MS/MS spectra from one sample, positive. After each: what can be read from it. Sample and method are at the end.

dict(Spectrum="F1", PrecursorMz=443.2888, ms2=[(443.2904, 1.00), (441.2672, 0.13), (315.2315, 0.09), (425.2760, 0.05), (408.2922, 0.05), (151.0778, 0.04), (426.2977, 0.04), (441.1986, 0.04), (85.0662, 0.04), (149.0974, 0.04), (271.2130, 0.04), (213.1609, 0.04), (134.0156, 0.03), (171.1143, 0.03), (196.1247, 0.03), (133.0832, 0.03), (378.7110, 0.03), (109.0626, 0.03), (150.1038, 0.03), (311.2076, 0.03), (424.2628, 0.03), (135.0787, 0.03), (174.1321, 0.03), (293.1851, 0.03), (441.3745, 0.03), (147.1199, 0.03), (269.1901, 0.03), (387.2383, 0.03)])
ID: Best ion formula, uncertain: C24H40N2NaO4+. This ion alone may not settle the call. RT = 306 s

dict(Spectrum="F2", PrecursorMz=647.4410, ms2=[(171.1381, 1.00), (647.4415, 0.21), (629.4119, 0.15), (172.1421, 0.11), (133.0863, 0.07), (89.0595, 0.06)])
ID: Fragments with one fitting formula: 171.1381 C10H19O2+, 133.0863 C6H13O3+, 89.0595 C4H9O2+. RT = 306 s

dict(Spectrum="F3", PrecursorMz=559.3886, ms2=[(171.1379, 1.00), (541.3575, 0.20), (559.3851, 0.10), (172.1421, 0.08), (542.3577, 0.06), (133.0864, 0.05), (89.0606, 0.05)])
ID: Fragments with one fitting formula: 171.1379 C10H19O2+, 133.0864 C6H13O3+. RT = 306 s

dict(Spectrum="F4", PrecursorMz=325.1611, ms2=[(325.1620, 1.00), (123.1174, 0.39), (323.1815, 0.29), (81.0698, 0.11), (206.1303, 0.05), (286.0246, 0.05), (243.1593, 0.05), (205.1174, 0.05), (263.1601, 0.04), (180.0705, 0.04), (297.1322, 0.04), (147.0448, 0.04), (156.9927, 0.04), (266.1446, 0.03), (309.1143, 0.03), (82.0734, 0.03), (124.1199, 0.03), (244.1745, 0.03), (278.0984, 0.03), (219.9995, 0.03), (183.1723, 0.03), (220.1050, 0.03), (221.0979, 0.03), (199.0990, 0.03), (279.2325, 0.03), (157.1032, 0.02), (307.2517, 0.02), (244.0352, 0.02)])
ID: Best ion formula, uncertain: C15H26NaO6+. This scan alone may not settle the call. RT = 307 s.
Peak assignments: 81.0698: C6H9+; 123.1174: C9H15+; 147.0448: C9H7O2+; 206.1303: C13H18O2+•; 243.1593: C13H23O4+ (C2H3NaO2 lost); 325.1620: precursor

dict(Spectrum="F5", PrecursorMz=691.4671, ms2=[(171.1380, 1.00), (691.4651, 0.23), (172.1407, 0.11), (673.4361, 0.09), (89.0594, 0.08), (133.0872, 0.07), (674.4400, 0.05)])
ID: Tentatively CCCCCCCC(=O)OCCOCCOCCOCCOCCOCCOCCOCCOCCOCCOCCOCCO (C32H64O14, [M+NH4]+). What was isolated is the M+1 isotope of that ion. RT = 307 s

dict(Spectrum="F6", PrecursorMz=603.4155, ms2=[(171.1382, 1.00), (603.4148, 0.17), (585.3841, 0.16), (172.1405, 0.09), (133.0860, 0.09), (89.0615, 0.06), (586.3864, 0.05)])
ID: Fragments with one fitting formula: 171.1382 C10H19O2+, 133.0860 C6H13O3+. RT = 307 s

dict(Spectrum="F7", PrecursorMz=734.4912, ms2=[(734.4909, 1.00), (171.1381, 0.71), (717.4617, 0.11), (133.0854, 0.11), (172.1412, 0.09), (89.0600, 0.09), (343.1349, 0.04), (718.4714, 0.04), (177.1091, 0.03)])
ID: [M+NH4]+ of C34H68O15, probably CCCCCCCC(=O)OCCOCCOCCOCCOCCOCCOCCOCCOCCOCCOCCOCCOCCO. RT = 309 s.
Peak assignments: 89.0600: C4H9O2+ (piece *CCOCCO); 133.0854: C6H13O3+ (piece *CCOCCOCCO); 171.1381: C10H19O2+ (piece *CCOC(=O)CCCCCCC); 717.4617: C34H69O15+ (NH3 lost); 734.4909: precursor
Candidates for C34H68O15 [M+NH4]+, with the chance of each: CCCCCCCC(=O)OCCOCCOCCOCCOCCOCCOCCOCCOCCOCCOCCOCCOCCO (72%); CCCCC(CC)C(=O)OCCOCCOCCOCCOCCOCCOCCOCCOCCOCCOCCOCCOCCO (4%); something else (24%)

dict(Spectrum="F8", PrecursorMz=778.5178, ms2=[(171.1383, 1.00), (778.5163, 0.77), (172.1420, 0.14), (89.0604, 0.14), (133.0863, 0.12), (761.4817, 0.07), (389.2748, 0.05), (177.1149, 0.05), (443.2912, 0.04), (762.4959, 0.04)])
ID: [M+NH4]+ of C36H72O16, probably CCCCCCCC(=O)OCCOCCOCCOCCOCCOCCOCCOCCOCCOCCOCCOCCOCCOCCO. RT = 309 s.
Peak assignments: 89.0604: C4H9O2+ (piece *CCOCCO); 133.0863: C6H13O3+ (piece *CCOCCOCCO); 171.1383: C10H19O2+ (piece *CCOC(=O)CCCCCCC); 778.5163: precursor
Candidates for C36H72O16 [M+NH4]+, with the chance of each: CCCCCCCC(=O)OCCOCCOCCOCCOCCOCCOCCOCCOCCOCCOCCOCCOCCOCCO (70%); CCCCC(CC)C(=O)OCCOCCOCCOCCOCCOCCOCCOCCOCCOCCOCCOCCOCCOCCO (4%); something else (26%)

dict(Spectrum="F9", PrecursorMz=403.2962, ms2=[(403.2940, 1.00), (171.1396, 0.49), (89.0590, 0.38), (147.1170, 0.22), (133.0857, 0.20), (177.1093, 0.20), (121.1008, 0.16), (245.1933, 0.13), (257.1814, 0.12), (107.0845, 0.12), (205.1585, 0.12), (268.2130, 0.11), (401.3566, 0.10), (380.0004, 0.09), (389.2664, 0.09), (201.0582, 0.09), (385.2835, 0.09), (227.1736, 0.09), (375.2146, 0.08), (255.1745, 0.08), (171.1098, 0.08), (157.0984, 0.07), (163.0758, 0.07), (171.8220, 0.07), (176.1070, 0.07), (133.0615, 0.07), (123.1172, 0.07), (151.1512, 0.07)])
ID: Fragments with one fitting formula: 147.1170 C11H15+, 133.0857 C6H13O3+, 123.1172 C9H15+, 121.1008 C9H13+. Often a marker: 133.0857 (polyethylene glycol unit); isomers are possible. RT = 310 s

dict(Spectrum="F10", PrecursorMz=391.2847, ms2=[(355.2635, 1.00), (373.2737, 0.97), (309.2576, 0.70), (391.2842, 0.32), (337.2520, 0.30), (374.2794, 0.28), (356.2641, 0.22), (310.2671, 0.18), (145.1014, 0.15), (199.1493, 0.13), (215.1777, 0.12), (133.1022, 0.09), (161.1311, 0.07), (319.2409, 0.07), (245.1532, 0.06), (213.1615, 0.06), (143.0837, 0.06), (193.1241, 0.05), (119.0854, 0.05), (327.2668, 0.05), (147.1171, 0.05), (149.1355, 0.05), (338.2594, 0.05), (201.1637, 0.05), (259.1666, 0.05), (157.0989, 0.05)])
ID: Tentatively 12-Ketolithocholic acid, CC(CCC(=O)O)C1CCC2C3CCC4CC(O)CCC4(C)C3CC(=O)C12C (C24H38O4, [M+H]+). RT = 312 s.
Peak assignments: 119.0854: C9H11+; 133.1022: C10H13+; 145.1014: C11H13+; 147.1171: C11H15+; 201.1637: C15H21+; 245.1532: C16H21O2+; 309.2576: C23H33+ (CH6O4 lost); 337.2520: C24H33O+ (3 H2O lost); 355.2635: C24H35O2+ (2 H2O lost); 373.2737: C24H37O3+ (H2O lost); 391.2842: precursor
Candidates for C24H38O4 [M+H]+, with the chance of each: 12-Ketolithocholic acid, CC(CCC(=O)O)C1CCC2C3CCC4CC(O)CCC4(C)C3CC(=O)C12C (59%); CC(CCC(=O)O)C1CCC2C3CCC4CCCCC4(C)C3C(=O)C(O)C12C (7%); 3beta-Hydroxy-11-oxo-5beta-cholan-24-oic Acid, CC(CCC(=O)O)C1CCC2C3CCC4CC(O)CCC4(C)C3C(=O)CC12C (4%); 3a,7k-chenodeoxy-cholic-acid, CC(CCC(=O)O)C1CCC2C3C(=O)CC4CC(O)CCC4(C)C3CCC12C (4%); 7beta-Hydroxy-12-oxo-5beta-cholan-24-oic Acid, CC(CCC(=O)O)C1CCC2C3C(O)CC4CCCCC4(C)C3CC(=O)C12C (4%); something else (22%)

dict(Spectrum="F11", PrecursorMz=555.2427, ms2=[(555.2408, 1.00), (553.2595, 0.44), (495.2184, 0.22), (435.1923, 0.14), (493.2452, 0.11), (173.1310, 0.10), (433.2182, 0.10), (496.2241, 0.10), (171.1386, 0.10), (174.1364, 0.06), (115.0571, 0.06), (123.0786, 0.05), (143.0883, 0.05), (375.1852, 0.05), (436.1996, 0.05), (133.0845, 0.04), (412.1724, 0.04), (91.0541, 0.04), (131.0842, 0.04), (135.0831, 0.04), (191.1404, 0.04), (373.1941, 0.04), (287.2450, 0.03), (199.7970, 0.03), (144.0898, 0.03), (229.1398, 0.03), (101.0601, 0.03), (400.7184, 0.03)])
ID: Best ion formula, uncertain: C25H40NaO12+. This scan alone may not settle the call. RT = 312 s

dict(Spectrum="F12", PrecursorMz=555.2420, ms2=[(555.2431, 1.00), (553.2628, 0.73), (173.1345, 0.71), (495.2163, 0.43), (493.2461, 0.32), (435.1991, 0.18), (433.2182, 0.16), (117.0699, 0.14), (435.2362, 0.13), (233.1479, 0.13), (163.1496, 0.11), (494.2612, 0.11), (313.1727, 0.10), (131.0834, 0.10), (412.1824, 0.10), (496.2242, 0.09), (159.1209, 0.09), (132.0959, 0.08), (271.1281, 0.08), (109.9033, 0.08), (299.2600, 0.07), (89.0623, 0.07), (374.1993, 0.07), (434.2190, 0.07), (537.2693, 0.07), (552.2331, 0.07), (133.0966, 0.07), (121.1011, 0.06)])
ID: Best ion formula, uncertain: C25H40NaO12+. This scan alone may not settle the call. RT = 313 s

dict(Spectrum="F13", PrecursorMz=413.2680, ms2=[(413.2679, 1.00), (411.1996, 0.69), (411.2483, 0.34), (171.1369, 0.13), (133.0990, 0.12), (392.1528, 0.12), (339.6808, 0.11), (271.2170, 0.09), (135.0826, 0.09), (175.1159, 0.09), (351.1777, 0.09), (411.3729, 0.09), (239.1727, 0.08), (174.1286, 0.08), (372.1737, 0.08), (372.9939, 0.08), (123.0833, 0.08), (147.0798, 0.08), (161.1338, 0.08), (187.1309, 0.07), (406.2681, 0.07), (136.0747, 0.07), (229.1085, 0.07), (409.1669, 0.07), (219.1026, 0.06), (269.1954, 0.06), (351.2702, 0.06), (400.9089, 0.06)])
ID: Best ion formula, uncertain: C24H38NaO4+. This scan alone may not settle the call. RT = 313 s

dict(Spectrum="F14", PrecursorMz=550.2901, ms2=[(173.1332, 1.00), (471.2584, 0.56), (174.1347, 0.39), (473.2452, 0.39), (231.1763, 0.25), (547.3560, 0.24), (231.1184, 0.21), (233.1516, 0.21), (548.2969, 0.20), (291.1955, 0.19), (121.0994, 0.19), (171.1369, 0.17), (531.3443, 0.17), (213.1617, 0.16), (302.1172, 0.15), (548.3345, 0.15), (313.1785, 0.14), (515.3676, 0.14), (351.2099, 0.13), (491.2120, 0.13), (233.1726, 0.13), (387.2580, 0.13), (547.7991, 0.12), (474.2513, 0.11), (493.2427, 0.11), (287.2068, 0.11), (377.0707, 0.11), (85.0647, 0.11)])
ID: Fragments with one fitting formula: 173.1332 C13H17+, 85.0647 C5H9O+. RT = 313 s

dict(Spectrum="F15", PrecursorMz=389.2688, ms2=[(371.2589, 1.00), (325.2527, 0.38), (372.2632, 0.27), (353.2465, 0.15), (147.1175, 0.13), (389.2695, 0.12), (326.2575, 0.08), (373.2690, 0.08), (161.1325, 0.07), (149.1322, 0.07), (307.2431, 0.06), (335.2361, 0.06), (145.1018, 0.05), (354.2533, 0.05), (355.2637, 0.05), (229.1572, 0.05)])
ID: [M+H]+ of C24H36O4; a weak lead is 3,12-Diketocholanic acid, CC(CCC(=O)O)C1CCC2C3CCC4CC(=O)CCC4(C)C3CC(=O)C12C or something close to it. RT = 313 s.
Peak assignments: 145.1018: C11H13+; 147.1175: C11H15+; 149.1322: C11H17+; 161.1325: C12H17+; 307.2431: C23H31+ (CH6O4 lost); 325.2527: C23H33O+ (CH2O2 + H2O lost); 335.2361: C24H31O+ (3 H2O lost); 371.2589: C24H35O3+ (H2O lost); 389.2695: precursor
Candidates for C24H36O4 [M+H]+, with the chance of each: 3,12-Diketocholanic acid, CC(CCC(=O)O)C1CCC2C3CCC4CC(=O)CCC4(C)C3CC(=O)C12C (32%); 7,12-Dioxo-5beta-cholan-24-oic acid, CC(CCC(=O)O)C1CCC2C3C(=O)CC4CCCCC4(C)C3CC(=O)C12C (5%); something else (63%)

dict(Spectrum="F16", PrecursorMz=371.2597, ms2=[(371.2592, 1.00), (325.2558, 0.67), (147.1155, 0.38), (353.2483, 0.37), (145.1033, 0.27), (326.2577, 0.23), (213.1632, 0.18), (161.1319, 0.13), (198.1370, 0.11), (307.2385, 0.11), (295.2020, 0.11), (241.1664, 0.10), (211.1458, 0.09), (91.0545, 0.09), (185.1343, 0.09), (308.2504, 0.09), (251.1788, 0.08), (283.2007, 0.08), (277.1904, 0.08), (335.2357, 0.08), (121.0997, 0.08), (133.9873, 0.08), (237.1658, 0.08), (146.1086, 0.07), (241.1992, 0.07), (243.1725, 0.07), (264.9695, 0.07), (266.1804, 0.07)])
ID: Ion formula C24H35O3+; adduct and structure open. This scan alone may not settle the call. RT = 314 s

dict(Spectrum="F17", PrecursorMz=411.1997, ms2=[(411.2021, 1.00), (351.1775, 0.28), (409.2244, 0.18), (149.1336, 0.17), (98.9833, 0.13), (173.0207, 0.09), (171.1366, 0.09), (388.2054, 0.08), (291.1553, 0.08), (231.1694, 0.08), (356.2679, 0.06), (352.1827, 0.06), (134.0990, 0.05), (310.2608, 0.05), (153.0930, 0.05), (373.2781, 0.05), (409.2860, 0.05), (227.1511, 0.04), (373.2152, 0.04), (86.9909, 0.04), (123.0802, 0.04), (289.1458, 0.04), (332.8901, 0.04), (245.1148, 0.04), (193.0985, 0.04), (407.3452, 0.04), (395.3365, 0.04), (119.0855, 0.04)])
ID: Ion formula C19H32NaO8+; adduct and structure open. This scan alone may not settle the call. RT = 314 s

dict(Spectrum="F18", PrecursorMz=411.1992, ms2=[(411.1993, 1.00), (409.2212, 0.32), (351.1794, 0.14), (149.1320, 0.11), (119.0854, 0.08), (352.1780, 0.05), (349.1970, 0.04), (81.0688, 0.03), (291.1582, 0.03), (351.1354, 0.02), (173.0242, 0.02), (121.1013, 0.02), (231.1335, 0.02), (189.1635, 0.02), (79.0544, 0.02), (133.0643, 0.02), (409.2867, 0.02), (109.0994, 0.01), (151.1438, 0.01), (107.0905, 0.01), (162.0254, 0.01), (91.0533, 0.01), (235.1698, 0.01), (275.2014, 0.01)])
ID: Likely formula C19H32O8 ([M+Na]+, ion C19H32NaO8+). RT = 319 s

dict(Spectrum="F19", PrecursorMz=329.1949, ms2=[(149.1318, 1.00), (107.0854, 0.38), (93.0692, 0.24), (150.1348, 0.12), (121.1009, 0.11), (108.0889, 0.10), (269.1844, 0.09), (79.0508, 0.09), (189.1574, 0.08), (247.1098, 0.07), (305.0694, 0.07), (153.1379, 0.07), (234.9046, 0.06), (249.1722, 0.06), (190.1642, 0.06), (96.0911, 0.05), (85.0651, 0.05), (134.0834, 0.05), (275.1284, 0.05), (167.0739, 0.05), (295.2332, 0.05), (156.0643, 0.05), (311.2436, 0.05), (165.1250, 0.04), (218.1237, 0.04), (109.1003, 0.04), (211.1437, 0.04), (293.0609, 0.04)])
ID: Likely formula C17H28O6 ([M+H]+, ion C17H29O6+). This scan alone may not settle the call. RT = 320 s.
Peak assignments: 85.0651: C5H9O+; 93.0692: C7H9+; 107.0854: C8H11+; 109.1003: C8H13+; 121.1009: C9H13+; 149.1318: C11H17+

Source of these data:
Organism: Homo sapiens
Instrument: maXis impact HD
Method: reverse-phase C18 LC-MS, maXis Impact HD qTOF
Material: stool (fecal swab)
Extract: 90% ethanol-water
Dataset: American Gut Phase 1 - Metabolomics
Keywords: human, stool, fecal, metabolome
